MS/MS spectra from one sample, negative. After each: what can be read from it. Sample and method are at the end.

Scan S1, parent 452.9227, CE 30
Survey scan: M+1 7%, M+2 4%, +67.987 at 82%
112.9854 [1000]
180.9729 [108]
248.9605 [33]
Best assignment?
Reads as inorganic or metal-containing ion. Confidence 0.80. Elutes at 5.3 min.

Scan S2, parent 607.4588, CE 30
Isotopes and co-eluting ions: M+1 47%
161.9131 [49]
293.2110 [67] C18H29O3-
295.2280 [132] C18H31O3-
311.2231 [217] C18H31O4-
329.2332 [104] C18H33O5-
409.2636 [63]
453.1945 [58]
470.3565 [67]
497.5452 [71]
589.4482 [126] C36H61O6-
607.4579 [1000] C36H63O7- (precursor)
Best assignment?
Tentative composition C36H63O7-. Confidence 0.74. Elutes at 5.4 min.
Possible structures for C36H64O7 [M-H]- (probability): CCCCCCCCCCC(O)C1CCC(C2CCC(C(O)CCCC(O)CCCCCCCC3=CC(C)OC3=O)O2)O1 0.16; CCCCCCCCCCCCC1OCOC(CCCCC(O)CCCCCC(O)CC2=CC(C)OC2=O)C2CCC1O2 0.08; CCCCCCCCCCCCCCC(O)C1CCC(C2CCC(CCCCCC(O)CC3=CC(C)OC3=O)O2)OCO1 0.05; goniothalamicin formal, CCCCCCCCCCCCCCC(O)C1CCC(C2CCC(CCCCCC(O)CC3=CC(C)OC3=O)OCO2)O1 0.05; Bullatacin, CCCCCCCCCCC(O)C1CCC(C2CCC(C(O)CCCCCCCCCC(O)CC3=CC(C)OC3=O)O2)O1 0.05; not listed 0.61

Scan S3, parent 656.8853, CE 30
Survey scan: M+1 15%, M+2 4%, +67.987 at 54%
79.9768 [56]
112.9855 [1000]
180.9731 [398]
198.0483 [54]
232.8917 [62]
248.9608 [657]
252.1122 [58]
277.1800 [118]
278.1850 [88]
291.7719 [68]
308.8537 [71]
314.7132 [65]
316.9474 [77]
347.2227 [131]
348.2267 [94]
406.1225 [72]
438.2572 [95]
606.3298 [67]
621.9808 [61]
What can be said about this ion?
Probably not a sample metabolite as such: salt cluster ion, C10H10O20Na9-. Confidence 0.64. Elutes at 5.4 min.

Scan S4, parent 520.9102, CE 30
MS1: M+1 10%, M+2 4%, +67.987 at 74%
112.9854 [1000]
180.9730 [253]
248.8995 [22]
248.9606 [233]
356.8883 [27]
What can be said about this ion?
Reads as inorganic or metal-containing ion. Confidence 0.80. Elutes at 5.3 min.

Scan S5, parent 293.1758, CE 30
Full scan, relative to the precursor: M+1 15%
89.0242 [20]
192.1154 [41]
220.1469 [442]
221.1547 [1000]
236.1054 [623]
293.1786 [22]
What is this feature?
Candidate ion formulas, none certain: C17H25O4- 0.88. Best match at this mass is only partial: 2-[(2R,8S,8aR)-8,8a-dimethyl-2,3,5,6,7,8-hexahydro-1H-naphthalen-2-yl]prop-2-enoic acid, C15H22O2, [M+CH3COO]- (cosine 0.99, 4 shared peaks). Elutes at 5.3 min.

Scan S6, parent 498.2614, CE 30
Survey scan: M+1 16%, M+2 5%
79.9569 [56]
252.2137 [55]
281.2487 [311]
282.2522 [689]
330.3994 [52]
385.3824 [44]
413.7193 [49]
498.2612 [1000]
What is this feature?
Tentative composition C26H41O7S-. What was isolated is the M+1 isotope of that ion. Elutes at 5.3 min.

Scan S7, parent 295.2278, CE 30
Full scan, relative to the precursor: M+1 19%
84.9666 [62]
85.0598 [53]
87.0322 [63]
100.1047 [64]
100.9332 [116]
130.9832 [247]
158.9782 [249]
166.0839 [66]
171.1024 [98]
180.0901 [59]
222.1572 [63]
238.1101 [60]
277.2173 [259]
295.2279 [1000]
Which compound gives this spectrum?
Composition C18H31O3-; not identified further. May be an in-source fragment. Elutes at 5.3 min.

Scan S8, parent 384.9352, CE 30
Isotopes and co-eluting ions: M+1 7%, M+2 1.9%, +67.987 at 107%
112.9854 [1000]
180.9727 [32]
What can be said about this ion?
Probably not a sample metabolite as such: salt cluster ion, C6O6F9Na2-. Confidence 0.96. Elutes at 5.3 min.

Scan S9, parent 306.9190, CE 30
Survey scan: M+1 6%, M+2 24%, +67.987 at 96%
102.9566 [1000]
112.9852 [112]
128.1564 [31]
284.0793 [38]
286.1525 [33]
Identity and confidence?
Reads as inorganic or metal-containing ion. Confidence 0.65. Elutes at 5.4 min.

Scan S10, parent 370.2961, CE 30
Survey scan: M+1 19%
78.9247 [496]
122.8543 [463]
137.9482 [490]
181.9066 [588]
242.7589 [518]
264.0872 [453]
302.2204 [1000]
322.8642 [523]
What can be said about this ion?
Tentative composition C21H40NO4-. Much of the strong signal is not assigned to this ion. Elutes at 5.4 min.

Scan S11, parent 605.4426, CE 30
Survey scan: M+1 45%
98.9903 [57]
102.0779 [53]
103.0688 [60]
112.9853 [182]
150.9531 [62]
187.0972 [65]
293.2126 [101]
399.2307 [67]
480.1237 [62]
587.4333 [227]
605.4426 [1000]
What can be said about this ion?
Tentative composition C36H61O7-. Elutes at 5.3 min.

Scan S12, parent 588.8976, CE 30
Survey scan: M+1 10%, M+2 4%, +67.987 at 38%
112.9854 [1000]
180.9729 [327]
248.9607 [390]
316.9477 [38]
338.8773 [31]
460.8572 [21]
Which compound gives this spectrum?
Reads as inorganic or metal-containing ion. Confidence 0.80. Elutes at 5.4 min.

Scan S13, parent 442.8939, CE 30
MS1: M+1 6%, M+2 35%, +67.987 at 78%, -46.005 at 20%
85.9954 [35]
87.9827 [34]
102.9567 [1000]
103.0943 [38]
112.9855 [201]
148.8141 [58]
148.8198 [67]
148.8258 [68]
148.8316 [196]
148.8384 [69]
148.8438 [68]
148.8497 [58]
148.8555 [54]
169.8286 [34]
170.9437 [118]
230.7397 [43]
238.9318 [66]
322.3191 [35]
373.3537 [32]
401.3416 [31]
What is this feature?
Reads as inorganic or metal-containing ion. Confidence 0.80. Elutes at 5.3 min.

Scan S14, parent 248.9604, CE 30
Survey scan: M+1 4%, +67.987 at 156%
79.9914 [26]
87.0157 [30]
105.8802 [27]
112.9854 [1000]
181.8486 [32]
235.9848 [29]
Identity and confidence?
Reads as inorganic or metal-containing ion. Confidence 0.65. Elutes at 5.4 min.

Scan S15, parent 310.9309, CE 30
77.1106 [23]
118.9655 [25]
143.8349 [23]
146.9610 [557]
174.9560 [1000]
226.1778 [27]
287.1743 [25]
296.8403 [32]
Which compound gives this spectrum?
Reads as inorganic or metal-containing ion. Confidence 0.80. The spectrum may be mixed. Elutes at 5.4 min.

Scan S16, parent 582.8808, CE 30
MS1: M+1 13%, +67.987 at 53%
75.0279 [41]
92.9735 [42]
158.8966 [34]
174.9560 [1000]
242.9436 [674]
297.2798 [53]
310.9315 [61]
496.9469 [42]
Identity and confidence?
Reads as inorganic or metal-containing ion. Confidence 0.80. Elutes at 5.3 min.

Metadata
Species: Helicoverpa armigera
Instrument: Thermo Fusion Tribrid Orbitrap
Run details: medium: artificial diet; treatment: artificial diet (control); time: late response (48 h); method: negative mode; material: whole larvae; sample source: Late
Study: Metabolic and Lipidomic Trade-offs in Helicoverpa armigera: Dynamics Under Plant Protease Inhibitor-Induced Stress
